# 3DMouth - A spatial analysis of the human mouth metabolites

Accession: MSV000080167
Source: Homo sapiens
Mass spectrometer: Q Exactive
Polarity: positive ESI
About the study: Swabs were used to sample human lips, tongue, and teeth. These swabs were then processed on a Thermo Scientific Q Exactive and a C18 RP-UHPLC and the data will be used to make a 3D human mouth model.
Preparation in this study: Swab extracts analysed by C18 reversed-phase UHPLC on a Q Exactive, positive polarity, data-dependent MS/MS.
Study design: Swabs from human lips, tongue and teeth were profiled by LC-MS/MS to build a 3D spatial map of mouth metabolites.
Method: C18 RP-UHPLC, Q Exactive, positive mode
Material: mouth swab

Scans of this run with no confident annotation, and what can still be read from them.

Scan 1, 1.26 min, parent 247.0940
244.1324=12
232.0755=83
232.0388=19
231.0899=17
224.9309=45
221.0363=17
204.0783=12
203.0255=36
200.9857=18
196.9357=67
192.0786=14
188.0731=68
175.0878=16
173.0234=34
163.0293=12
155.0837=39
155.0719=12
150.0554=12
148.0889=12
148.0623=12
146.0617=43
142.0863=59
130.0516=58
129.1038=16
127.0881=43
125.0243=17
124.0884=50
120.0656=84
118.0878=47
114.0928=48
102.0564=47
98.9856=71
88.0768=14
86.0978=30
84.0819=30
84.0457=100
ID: By mass alone: 142.0863 C7H12NO2+, 120.0656 C4H10NO3+. Formula: undetermined. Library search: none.

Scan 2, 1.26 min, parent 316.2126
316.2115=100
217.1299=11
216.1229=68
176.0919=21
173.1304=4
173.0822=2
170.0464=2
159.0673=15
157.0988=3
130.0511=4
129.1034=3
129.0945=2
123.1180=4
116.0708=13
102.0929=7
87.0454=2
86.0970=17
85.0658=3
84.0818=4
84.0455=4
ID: Ion C16H30NO5+, likely [M+H]+ of C16H29NO5; structure open. This scan alone may not settle the call.
Structure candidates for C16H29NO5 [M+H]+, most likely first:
- COC(=O)CCC(=O)OCCN1C(C)(C)CC(O)CC1(C)C, p=0.19
- other, p=0.81
Peak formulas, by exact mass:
- 84.0455 = C4H6NO+
- 84.0818 = C5H10N+
- 86.0970 = C5H12N+
- 116.0708 = C5H10NO2+
- 123.1180 = C9H15+
- 130.0511 = C5H8NO3+
- 159.0673 = C10H9NO+•
- 176.0919 = C7H14NO4+
- 216.1229 = C10H18NO4+
- 316.2115 = C16H30NO5+ precursor

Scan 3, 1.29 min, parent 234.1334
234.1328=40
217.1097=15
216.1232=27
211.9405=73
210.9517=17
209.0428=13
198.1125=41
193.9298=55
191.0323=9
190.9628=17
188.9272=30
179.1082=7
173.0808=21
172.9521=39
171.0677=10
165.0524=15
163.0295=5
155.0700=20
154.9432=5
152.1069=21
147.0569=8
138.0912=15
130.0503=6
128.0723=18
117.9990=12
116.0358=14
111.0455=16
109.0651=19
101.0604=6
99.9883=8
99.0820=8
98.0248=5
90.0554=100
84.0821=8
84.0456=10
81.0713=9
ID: Tentative composition C10H20NO5+.

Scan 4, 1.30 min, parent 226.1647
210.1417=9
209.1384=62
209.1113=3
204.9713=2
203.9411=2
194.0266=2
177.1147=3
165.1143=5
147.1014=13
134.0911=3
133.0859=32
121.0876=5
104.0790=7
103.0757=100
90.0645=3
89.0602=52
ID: Likely COCCOCCOCCOCCO (C9H20O5, [M+NH4]+). Likely class: Organooxygen compounds.
Structure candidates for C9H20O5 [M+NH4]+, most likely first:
- COCCOCCOCCOCCO, p=0.81
- other, p=0.19
Peak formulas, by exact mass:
- 89.0602 = C4H9O2+
- 103.0757 = C5H11O2+ from *CCOCCOC
- 133.0859 = C6H13O3+ loss of C3H11NO2
- 147.1014 = C7H15O3+ from *CCOCCOCCOC
- 209.1384 = C9H21O5+ loss of NH3

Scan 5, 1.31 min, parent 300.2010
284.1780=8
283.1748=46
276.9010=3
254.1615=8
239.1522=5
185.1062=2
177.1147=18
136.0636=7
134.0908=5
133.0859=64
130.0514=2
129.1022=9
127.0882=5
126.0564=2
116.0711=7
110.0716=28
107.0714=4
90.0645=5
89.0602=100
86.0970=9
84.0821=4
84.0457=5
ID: Likely Hexaethylene glycol, OCCOCCOCCOCCOCCOCCO (C12H26O7, [M+NH4]+). Likely class: Organooxygen compounds.
Structure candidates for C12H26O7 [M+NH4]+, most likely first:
- Hexaethylene glycol, OCCOCCOCCOCCOCCOCCO, p=0.89
- other, p=0.11
Peak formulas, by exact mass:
- 89.0602 = C4H9O2+ from *CCOCCO
- 133.0859 = C6H13O3+ from *CCOCCOCCO
- 254.1615 = C10H24NO6+ loss of C2H6O
- 283.1748 = C12H27O7+ loss of NH3

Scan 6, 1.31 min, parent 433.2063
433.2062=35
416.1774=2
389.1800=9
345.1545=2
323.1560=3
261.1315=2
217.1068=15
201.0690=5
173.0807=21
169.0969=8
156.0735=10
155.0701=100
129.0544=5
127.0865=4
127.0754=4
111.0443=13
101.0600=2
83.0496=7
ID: Tentatively 1,4,7,14,17,20-hexaoxacyclohexacosane-8,13,21,26-tetrone, O=C1CCCCC(=O)OCCOCCOC(=O)CCCCC(=O)OCCOCCO1 (C20H32O10, [M+H]+). Likely class: Carboxylic acids and derivatives.
Structure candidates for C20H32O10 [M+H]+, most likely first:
- 1,4,7,14,17,20-hexaoxacyclohexacosane-8,13,21,26-tetrone, O=C1CCCCC(=O)OCCOCCOC(=O)CCCCC(=O)OCCOCCO1, p=0.66
- other, p=0.34
Peak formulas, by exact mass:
- 83.0496 = C5H7O+
- 111.0443 = C6H7O2+
- 129.0544 = C6H9O3+
- 173.0807 = C8H13O4+
- 217.1068 = C10H17O5+
- 389.1800 = C18H29O9+ loss of C2H4O
- 433.2062 = C20H33O10+ precursor

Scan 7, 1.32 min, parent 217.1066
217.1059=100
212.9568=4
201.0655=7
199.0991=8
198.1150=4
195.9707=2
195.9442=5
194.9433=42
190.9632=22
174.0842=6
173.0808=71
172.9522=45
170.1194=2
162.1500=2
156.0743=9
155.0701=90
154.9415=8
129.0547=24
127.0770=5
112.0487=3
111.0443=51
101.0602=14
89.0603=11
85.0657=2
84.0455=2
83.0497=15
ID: Formula candidates: C10H17O5+ 0.91. Top candidate: [M+H]+ of C10H16O5. Under C10H17O5+: assigned ions: 173.0808 C8H13O4+, 129.0547 C6H9O3+, 111.0443 C6H7O2+, 101.0602 C5H9O2+, 89.0603 C4H9O2+, 83.0497 C5H7O+. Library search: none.

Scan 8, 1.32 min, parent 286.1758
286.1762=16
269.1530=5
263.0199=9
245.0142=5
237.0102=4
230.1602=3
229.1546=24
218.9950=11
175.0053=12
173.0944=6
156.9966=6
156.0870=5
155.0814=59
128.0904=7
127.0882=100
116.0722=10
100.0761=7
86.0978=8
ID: Composition C13H24N3O4+; not identified further. This scan alone may not settle the call. Much of the strong signal is not assigned to this ion.
